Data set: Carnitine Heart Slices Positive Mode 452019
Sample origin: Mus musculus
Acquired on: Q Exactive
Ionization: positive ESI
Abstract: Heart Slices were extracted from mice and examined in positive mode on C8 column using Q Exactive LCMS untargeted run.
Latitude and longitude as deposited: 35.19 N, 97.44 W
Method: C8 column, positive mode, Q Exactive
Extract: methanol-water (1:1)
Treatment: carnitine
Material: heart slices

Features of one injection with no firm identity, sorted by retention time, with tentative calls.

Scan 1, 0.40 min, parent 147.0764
m/z: 56.0502 | y: 5 | id: C3H6N+
m/z: 60.0815 | y: 22 | id: C3H10N+
m/z: 72.0813 | y: 12 | id: C4H10N+
m/z: 84.0448 | y: 100 | id: C4H6NO+
m/z: 84.0812 | y: 33
m/z: 85.0480 | y: 4
m/z: 85.0846 | y: 3
m/z: 87.0445 | y: 49 | id: C4H7O2+
m/z: 88.0477 | y: 3
m/z: 88.0761 | y: 3
m/z: 102.0553 | y: 18 | id: C4H8NO2+
m/z: 112.1120 | y: 4
m/z: 130.0499 | y: 34 | id: C5H8NO3+
m/z: 130.0863 | y: 7
Assignment: [M+H]+ of C5H10N2O3, probably Glutamine, NC(=O)CCC(N)C(=O)O. Likely class: Carboxylic acids and derivatives. A better scan would help confirm this.
Candidates for C5H10N2O3 [M+H]+, with the chance of each: Glutamine, NC(=O)CCC(N)C(=O)O 0.78; something else 0.22

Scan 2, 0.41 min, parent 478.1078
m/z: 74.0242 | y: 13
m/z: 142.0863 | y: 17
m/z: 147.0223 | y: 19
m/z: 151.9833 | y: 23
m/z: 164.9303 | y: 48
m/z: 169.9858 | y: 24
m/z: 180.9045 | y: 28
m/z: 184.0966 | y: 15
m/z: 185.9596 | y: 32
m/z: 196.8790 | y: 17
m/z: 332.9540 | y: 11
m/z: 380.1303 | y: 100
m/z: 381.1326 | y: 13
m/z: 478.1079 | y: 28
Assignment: By mass alone: 74.0242 C2H4NO2+. Formula: undetermined. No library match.

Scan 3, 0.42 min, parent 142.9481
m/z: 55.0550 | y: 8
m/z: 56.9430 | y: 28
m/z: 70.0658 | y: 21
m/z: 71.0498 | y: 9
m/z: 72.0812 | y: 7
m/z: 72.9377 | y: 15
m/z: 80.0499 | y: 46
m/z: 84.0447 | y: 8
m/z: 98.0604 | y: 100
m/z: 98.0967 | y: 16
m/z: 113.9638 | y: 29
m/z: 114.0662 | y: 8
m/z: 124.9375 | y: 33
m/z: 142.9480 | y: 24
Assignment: Likely iron adduct ion: FeC3H5NS+. A better scan would help confirm this.

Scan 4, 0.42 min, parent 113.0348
m/z: 68.0499 | y: 3
m/z: 69.0341 | y: 4
m/z: 69.0705 | y: 2
m/z: 70.0293 | y: 37 | id: C3H4NO+
m/z: 70.0656 | y: 2
m/z: 71.0497 | y: 2
m/z: 72.0449 | y: 2
m/z: 72.9378 | y: 4
m/z: 84.0812 | y: 3
m/z: 86.0605 | y: 2
m/z: 86.0717 | y: 7
m/z: 95.0244 | y: 6 | id: C4H3N2O+
m/z: 96.0084 | y: 21 | id: C4H2NO2+
m/z: 113.0347 | y: 100 | id: precursor
Assignment: [M+H]+ of C4H4N2O2, probably Uracil, O=c1cc[nH]c(=O)[nH]1.
Candidates for C4H4N2O2 [M+H]+, with the chance of each: Uracil, O=c1cc[nH]c(=O)[nH]1 0.78; something else 0.22

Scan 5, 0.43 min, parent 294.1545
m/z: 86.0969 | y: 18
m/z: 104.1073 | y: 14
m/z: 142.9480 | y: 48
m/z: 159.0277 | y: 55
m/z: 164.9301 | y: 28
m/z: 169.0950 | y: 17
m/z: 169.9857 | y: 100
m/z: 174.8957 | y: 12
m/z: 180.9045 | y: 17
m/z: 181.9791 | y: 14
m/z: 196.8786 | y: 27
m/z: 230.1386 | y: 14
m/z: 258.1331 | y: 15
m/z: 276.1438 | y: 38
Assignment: Best ion formula, uncertain: C12H24NO7+. A better scan would help confirm this. Much of the strong signal is not assigned to this ion.

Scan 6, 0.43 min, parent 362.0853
m/z: 81.0341 | y: 17 | id: C5H5O+
m/z: 86.0969 | y: 18 | id: C5H12N+
m/z: 97.0287 | y: 10 | id: C5H5O2+
m/z: 132.1019 | y: 10 | id: C6H14NO2+
m/z: 136.0618 | y: 100 | id: C5H6N5+
m/z: 142.9481 | y: 16
m/z: 152.0566 | y: 68
m/z: 164.9304 | y: 18
m/z: 169.9857 | y: 20
m/z: 180.9041 | y: 32
m/z: 185.9598 | y: 22
m/z: 214.0058 | y: 18
m/z: 264.0813 | y: 15
m/z: 344.9737 | y: 18
Assignment: C11H17N5O7P+; most likely C11H16N5O7P as [M+H]+. No structure assigned.
Candidates for C11H16N5O7P [M+H]+, with the chance of each: COP(=O)(O)OCC1OC(n2cnc3c(N)ncnc32)C(O)C1O 0.30; COP(=O)(O)OC1C(CO)OC(n2cnc3c(N)ncnc32)C1O 0.04; something else 0.66

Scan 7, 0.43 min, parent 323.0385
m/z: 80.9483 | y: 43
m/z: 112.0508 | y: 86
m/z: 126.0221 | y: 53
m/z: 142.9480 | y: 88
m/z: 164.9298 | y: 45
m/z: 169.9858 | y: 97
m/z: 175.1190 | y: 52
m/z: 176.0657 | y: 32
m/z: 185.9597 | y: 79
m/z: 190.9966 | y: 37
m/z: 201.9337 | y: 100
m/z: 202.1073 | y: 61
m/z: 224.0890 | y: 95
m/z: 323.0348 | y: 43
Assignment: Mass differences fit C5H8O4 to 190.9966. By mass alone: 112.0508 C4H6N3O+. Formula: undetermined. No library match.

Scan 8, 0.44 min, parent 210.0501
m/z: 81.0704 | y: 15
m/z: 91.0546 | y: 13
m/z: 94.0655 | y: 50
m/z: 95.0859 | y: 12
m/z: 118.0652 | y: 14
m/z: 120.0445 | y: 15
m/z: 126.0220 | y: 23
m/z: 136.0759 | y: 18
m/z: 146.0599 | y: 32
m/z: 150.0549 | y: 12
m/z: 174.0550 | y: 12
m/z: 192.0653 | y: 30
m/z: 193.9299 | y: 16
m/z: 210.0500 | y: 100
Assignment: Formula: undetermined. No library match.

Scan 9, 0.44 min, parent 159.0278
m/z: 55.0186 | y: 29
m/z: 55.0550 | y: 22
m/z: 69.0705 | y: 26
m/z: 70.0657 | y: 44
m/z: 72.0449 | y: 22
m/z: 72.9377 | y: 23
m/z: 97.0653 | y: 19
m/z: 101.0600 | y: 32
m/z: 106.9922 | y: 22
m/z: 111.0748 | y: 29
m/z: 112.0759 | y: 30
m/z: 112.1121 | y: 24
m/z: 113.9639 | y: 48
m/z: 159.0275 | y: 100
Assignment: By mass alone: 55.0550 C4H7+, 55.0186 C3H3O+. Formula: undetermined. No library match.

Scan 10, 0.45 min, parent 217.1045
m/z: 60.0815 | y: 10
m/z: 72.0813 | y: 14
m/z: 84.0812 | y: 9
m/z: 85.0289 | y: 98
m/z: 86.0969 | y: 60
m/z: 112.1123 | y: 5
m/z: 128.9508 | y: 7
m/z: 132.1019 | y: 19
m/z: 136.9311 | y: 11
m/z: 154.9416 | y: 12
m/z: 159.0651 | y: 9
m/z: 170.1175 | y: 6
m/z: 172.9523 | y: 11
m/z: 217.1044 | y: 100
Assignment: By mass alone: 86.0969 C5H12N+, 84.0812 C5H10N+. Formula: undetermined. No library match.

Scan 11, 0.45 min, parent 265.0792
m/z: 85.0288 | y: 25 | id: C4H5O2+
m/z: 86.0968 | y: 23 | id: C5H12N+
m/z: 100.0760 | y: 22 | id: C5H10NO+
m/z: 120.0809 | y: 57 | id: C8H10N+
m/z: 122.0713 | y: 100
m/z: 134.0324 | y: 49
m/z: 144.0477 | y: 26
m/z: 149.0322 | y: 17 | id: C5H6N2NaO2+
m/z: 166.0862 | y: 29 | id: C9H12NO2+
m/z: 200.1281 | y: 35
m/z: 206.0228 | y: 20
m/z: 228.1227 | y: 24
m/z: 246.1331 | y: 37
m/z: 265.0791 | y: 44 | id: precursor
Assignment: Best ion formula, uncertain: C10H14N2NaO5+.
Candidates for C10H14N2O5 [M+Na]+, with the chance of each: Thymidine, Cc1cn(C2CC(O)C(CO)O2)c(=O)[nH]c1=O 0.42; something else 0.58

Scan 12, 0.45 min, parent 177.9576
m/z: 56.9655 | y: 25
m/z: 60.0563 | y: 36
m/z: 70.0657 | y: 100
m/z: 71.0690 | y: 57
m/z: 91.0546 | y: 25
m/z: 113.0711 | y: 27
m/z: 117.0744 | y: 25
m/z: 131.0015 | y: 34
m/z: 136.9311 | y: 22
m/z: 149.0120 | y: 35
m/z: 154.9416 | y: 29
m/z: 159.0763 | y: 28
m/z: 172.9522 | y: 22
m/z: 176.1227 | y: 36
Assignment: Likely inorganic or metal-containing ion. A better scan would help confirm this.

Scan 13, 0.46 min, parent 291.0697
m/z: 70.0658 | y: 3
m/z: 118.0865 | y: 3
m/z: 120.0809 | y: 11 | id: C8H10N+
m/z: 142.9482 | y: 5
m/z: 159.0276 | y: 100 | id: C5H4N4NaO+
m/z: 160.0323 | y: 4
m/z: 166.0861 | y: 7 | id: C9H12NO2+
m/z: 169.9857 | y: 43
m/z: 171.9814 | y: 2
m/z: 175.0018 | y: 8
m/z: 250.8789 | y: 2
m/z: 268.8892 | y: 2
m/z: 271.9344 | y: 2
m/z: 291.0709 | y: 18 | id: precursor
Assignment: [M+Na]+ of C10H12N4O5, probably Inosine, O=c1nc[nH]c2c1ncn2C1OC(CO)C(O)C1O.
Candidates for C10H12N4O5 [M+Na]+, with the chance of each: Inosine, O=c1nc[nH]c2c1ncn2C1OC(CO)C(O)C1O 0.74; something else 0.26

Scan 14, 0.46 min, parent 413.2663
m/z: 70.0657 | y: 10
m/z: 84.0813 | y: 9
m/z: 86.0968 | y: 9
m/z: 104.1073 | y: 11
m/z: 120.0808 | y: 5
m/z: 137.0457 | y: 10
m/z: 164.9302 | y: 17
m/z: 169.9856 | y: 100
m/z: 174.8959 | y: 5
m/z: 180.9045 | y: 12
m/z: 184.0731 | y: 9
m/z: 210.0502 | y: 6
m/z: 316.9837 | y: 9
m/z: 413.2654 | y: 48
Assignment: Best ion formula, uncertain: C24H38NaO4+. A better scan would help confirm this. Much of the strong signal is not assigned to this ion.

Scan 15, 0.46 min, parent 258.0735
m/z: 60.0815 | y: 7 | id: C3H10N+
m/z: 70.0657 | y: 5 | id: C4H8N+
m/z: 84.0812 | y: 5 | id: C5H10N+
m/z: 86.0969 | y: 51 | id: C5H12N+
m/z: 88.0398 | y: 3
m/z: 98.9844 | y: 3
m/z: 104.1073 | y: 100 | id: C5H14NO+
m/z: 105.1107 | y: 6
m/z: 124.9999 | y: 21 | id: C4H6KO2+
m/z: 128.0706 | y: 6 | id: C6H10NO2+
m/z: 132.1019 | y: 28 | id: C6H14NO2+
m/z: 184.0734 | y: 10 | id: C7H15KNO2+
m/z: 256.2630 | y: 11
m/z: 258.0744 | y: 5 | id: precursor
Assignment: [M+K]+ of C9H17NO5; a weak lead is pantothenic acid, CC(C)(CO)C(O)C(=O)NCCC(=O)O or something close to it. This ion alone may not settle the call.

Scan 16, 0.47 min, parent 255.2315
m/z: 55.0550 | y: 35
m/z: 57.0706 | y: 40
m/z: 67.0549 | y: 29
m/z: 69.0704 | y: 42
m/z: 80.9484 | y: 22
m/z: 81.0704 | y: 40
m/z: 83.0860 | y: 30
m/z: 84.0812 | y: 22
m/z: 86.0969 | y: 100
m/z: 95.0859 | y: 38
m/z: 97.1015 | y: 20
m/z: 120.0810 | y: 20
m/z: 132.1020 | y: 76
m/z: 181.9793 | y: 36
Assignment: By mass alone: 97.1015 C7H13+, 95.0859 C7H11+, 83.0860 C6H11+, 81.0704 C6H9+, 69.0704 C5H9+, 67.0549 C5H7+, 57.0706 C4H9+, 55.0550 C4H7+. Formula: undetermined. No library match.

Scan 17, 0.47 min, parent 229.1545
m/z: 58.0658 | y: 5 | id: C3H8N+
m/z: 60.0815 | y: 7 | id: C3H10N+
m/z: 70.0657 | y: 30 | id: C4H8N+
m/z: 85.0289 | y: 3 | id: C4H5O2+
m/z: 86.0969 | y: 3 | id: C5H12N+
m/z: 100.0761 | y: 3 | id: C5H10NO+
m/z: 112.0508 | y: 2
m/z: 114.0551 | y: 3 | id: C5H8NO2+
m/z: 124.0758 | y: 3 | id: C7H10NO+
m/z: 136.9311 | y: 2
m/z: 142.0863 | y: 26 | id: C7H12NO2+
m/z: 143.0902 | y: 2
m/z: 169.9857 | y: 4
m/z: 229.1544 | y: 100 | id: precursor
Assignment: [M]+ of C11H21N2O3; best candidate, uncertain: Tmap, CC(C(=O)N1CCCC1C(=O)[O-])[N+](C)(C)C. Likely class: Carboxylic acids and derivatives.
Candidates for C11H20N2O3 [M]+, with the chance of each: Tmap, CC(C(=O)N1CCCC1C(=O)[O-])[N+](C)(C)C 0.68; something else 0.32

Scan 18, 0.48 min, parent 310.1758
m/z: 70.0657 | y: 95 | id: C4H8N+
m/z: 84.0449 | y: 19 | id: C4H6NO+
m/z: 84.0812 | y: 22 | id: C5H10N+
m/z: 98.0604 | y: 18 | id: C5H8NO+
m/z: 110.0715 | y: 35 | id: C5H8N3+
m/z: 116.0708 | y: 15 | id: C5H10NO2+
m/z: 137.0457 | y: 31
m/z: 164.9305 | y: 100
m/z: 169.9857 | y: 18
m/z: 181.9795 | y: 18
m/z: 185.9596 | y: 25
m/z: 213.1232 | y: 45 | id: C10H17N2O3+
m/z: 264.1695 | y: 18
m/z: 310.1757 | y: 76 | id: precursor
Assignment: Best ion formula, uncertain: C15H24N3O4+. A better scan would help confirm this.

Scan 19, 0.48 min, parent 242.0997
m/z: 58.0658 | y: 29 | id: C3H8N+
m/z: 70.0658 | y: 6 | id: C4H8N+
m/z: 72.0814 | y: 4 | id: C4H10N+
m/z: 84.0812 | y: 17 | id: C5H10N+
m/z: 98.0968 | y: 3 | id: C6H12N+
m/z: 98.9843 | y: 4
m/z: 104.1073 | y: 23 | id: C5H14NO+
m/z: 112.0379 | y: 6 | id: C3H7NNaO2+
m/z: 112.0507 | y: 23
m/z: 128.1069 | y: 5 | id: C7H14NO+
m/z: 153.0524 | y: 4 | id: C6H10NaO3+
m/z: 196.0968 | y: 11
m/z: 224.0890 | y: 5 | id: C9H15NNaO4+
m/z: 242.0995 | y: 100 | id: precursor
Assignment: [M+Na]+ of C9H17NO5; best candidate, uncertain: pantothenic acid, CC(C)(CO)C(O)C(=O)NCCC(=O)O.
Candidates for C9H17NO5 [M+Na]+, with the chance of each: pantothenic acid, CC(C)(CO)C(O)C(=O)NCCC(=O)O 0.60; something else 0.40

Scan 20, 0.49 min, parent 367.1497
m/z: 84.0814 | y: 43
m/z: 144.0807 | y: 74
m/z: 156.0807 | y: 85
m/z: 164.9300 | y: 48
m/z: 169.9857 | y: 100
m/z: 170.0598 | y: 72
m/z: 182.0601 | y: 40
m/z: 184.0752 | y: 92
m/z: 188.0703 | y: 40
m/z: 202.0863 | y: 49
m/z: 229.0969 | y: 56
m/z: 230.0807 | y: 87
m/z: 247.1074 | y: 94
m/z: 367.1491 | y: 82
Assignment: By mass alone: 156.0807 C11H10N+, 144.0807 C10H10N+, 84.0814 C5H10N+. Formula: undetermined. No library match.

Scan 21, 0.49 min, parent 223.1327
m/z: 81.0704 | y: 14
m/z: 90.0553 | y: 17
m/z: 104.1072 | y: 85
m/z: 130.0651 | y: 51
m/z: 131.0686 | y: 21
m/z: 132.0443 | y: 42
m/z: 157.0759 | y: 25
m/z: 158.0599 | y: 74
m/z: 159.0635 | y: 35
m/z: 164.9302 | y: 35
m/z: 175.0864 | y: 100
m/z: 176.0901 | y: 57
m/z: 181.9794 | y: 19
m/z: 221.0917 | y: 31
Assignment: Best ion formula, uncertain: C13H19O3+. A better scan would help confirm this. Much of the strong signal is not assigned to this ion.

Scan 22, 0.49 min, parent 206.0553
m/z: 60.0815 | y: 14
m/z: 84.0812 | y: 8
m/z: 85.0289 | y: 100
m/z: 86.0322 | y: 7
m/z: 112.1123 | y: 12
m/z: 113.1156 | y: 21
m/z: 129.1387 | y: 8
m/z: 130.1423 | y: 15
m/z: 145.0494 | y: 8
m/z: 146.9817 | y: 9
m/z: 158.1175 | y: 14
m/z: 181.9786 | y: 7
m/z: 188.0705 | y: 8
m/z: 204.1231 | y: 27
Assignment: The ion is C5H14NNaO4P+. This ion alone may not settle the call.

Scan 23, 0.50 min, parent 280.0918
m/z: 67.0548 | y: 43 | id: C5H7+
m/z: 69.0705 | y: 30 | id: C5H9+
m/z: 81.0704 | y: 52 | id: C6H9+
m/z: 84.0812 | y: 26 | id: C5H10N+
m/z: 86.0968 | y: 34 | id: C5H12N+
m/z: 95.0858 | y: 45 | id: C7H11+
m/z: 104.1073 | y: 100 | id: C5H14NO+ choline
m/z: 120.0809 | y: 44 | id: C8H10N+
m/z: 149.0232 | y: 48
m/z: 150.0771 | y: 26
m/z: 180.9051 | y: 78
m/z: 181.9793 | y: 49
m/z: 221.0183 | y: 98 | id: C5H11NaO6P+ (piece *CCOP(=O)([O-])OCC(O)CO)
m/z: 280.0918 | y: 91 | id: precursor
Assignment: [M+Na]+ of C8H20NO6P, probably Glycero-3-phosphocholine, C[N+](C)(C)CCOP(=O)([O-])OCC(O)CO. A better scan would help confirm this.
Candidates for C8H20NO6P [M+Na]+, with the chance of each: Glycero-3-phosphocholine, C[N+](C)(C)CCOP(=O)([O-])OCC(O)CO 0.76; beta-glycerylphosphocholine, C[N+](C)(C)CCOP(=O)([O-])OC(CO)CO 0.12; something else 0.12

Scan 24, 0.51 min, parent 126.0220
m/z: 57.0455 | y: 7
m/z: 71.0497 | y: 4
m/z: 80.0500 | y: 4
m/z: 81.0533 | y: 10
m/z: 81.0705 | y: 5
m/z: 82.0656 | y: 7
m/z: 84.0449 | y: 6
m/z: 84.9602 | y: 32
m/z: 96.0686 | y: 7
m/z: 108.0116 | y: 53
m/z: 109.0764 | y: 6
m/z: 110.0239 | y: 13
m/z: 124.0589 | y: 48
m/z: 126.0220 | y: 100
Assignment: Taurine, NCCS(=O)(=O)O; C2H7NO3S, [M+H]+. No standard was run.

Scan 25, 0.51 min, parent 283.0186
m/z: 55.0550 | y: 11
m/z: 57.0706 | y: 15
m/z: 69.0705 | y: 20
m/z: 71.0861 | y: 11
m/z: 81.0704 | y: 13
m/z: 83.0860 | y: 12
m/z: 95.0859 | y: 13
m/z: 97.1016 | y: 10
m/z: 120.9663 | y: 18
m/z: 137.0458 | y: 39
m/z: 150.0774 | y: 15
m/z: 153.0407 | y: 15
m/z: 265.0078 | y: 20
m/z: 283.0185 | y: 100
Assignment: Mass differences fit C6H10O5 to 120.9663. By mass alone: 81.0704 C6H9+, 71.0861 C5H11+, 69.0705 C5H9+, 57.0706 C4H9+, 55.0550 C4H7+. Candidate ion formulas, none certain: C10H12BrN4O+ (63% of fragment height). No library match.

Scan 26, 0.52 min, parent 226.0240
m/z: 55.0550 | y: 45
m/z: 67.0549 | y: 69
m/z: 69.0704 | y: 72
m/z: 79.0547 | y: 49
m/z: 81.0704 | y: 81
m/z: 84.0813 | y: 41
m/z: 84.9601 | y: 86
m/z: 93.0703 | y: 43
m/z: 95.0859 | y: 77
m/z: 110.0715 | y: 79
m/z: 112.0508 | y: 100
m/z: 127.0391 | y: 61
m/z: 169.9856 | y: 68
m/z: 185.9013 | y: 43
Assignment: By mass alone: 112.0508 C4H6N3O+. Formula: undetermined. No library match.

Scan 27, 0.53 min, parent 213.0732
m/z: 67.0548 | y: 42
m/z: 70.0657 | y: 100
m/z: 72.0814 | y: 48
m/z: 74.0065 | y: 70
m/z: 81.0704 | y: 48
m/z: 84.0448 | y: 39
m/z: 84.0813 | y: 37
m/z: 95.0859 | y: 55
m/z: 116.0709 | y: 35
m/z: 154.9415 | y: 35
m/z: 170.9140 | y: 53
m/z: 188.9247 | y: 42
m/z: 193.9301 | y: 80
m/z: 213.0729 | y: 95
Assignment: By mass alone: 84.0448 C4H6NO+, 81.0704 C6H9+, 67.0548 C5H7+. Formula: undetermined. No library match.

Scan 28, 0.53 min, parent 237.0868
m/z: 61.0113 | y: 32
m/z: 67.0549 | y: 37 | id: C5H7+
m/z: 69.0705 | y: 28 | id: C5H9+
m/z: 81.0704 | y: 36 | id: C6H9+
m/z: 84.0813 | y: 30 | id: C5H10N+
m/z: 95.0860 | y: 41 | id: C7H11+
m/z: 136.0757 | y: 33 | id: C8H10NO+
m/z: 146.0600 | y: 100 | id: C9H8NO+
m/z: 152.0167 | y: 28
m/z: 174.0550 | y: 31 | id: C10H8NO2+
m/z: 177.0118 | y: 35
m/z: 192.1020 | y: 45
m/z: 195.0030 | y: 47
m/z: 213.9402 | y: 32
Assignment: [M+H]+ of C11H12N2O4; best candidate, uncertain: Formylkynurenine, NC(CC(=O)c1ccccc1NC=O)C(=O)O.
Candidates for C11H12N2O4 [M+H]+, with the chance of each: Formylkynurenine, NC(CC(=O)c1ccccc1NC=O)C(=O)O 0.56; 4-(2-aminophenyl)-2-formamido-4-oxobutanoic acid, Nc1ccccc1C(=O)CC(NC=O)C(=O)O 0.08; something else 0.36

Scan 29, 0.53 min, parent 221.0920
m/z: 72.0450 | y: 11 | id: C3H6NO+
m/z: 90.0554 | y: 86 | id: C3H8NO2+
m/z: 98.0240 | y: 14 | id: C4H4NO2+
m/z: 104.1073 | y: 18
m/z: 116.0344 | y: 12 | id: C4H6NO3+
m/z: 124.0758 | y: 14 | id: C7H10NO+
m/z: 130.0652 | y: 37 | id: C9H8N+
m/z: 132.0444 | y: 26 | id: C8H6NO+
m/z: 157.0759 | y: 18 | id: C10H9N2+
m/z: 158.0600 | y: 61 | id: C10H8NO+
m/z: 175.0865 | y: 100 | id: C10H11N2O+
m/z: 184.0967 | y: 19
m/z: 202.1075 | y: 27
m/z: 221.0921 | y: 38 | id: precursor
Assignment: [M+H]+ of C11H12N2O3; best candidate, uncertain: Oxindolylalanine, NC(CC1C(=O)Nc2ccccc21)C(=O)O.
Candidates for C11H12N2O3 [M+H]+, with the chance of each: Oxindolylalanine, NC(CC1C(=O)Nc2ccccc21)C(=O)O 0.55; 2-(3-amino-2-oxo-3,4-dihydro-1H-quinolin-4-yl)acetic acid, NC1C(=O)Nc2ccccc2C1CC(=O)O 0.04; 2-amino-3-(3-hydroxyindol-3-yl)propanoic acid, NC(CC1(O)C=Nc2ccccc21)C(=O)O 0.04; O=C(O)C1CC2(O)c3ccccc3NC2N1 0.04; something else 0.33
